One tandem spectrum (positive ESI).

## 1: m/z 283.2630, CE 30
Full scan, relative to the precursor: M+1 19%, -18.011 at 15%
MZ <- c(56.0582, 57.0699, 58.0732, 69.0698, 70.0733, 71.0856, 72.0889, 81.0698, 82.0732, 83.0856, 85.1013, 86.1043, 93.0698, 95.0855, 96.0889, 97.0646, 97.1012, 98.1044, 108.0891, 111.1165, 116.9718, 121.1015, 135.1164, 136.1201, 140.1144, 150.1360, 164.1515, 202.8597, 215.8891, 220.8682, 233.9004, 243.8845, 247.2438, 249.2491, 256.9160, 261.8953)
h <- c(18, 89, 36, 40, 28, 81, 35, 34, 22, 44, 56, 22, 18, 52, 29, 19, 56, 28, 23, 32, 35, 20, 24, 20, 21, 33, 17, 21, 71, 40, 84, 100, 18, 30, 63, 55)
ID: Ion C18H35O2+, likely [M+H]+ of C18H34O2; structure open. Some main peaks are unassigned, so the spectrum may be mixed. Retention time: 369 s.

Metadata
Sample origin: Lacticaseibacillus casei
Acquired on: Thermo Orbitrap Exploris 120
Time: 2 hours
Treatment: hydrogen peroxide oxidative stress
Dose: 1.5 mM
Genotype: wild type
Material: bacterial cells
Medium: MRS
Method: positive ion mode, reversed phase
Title: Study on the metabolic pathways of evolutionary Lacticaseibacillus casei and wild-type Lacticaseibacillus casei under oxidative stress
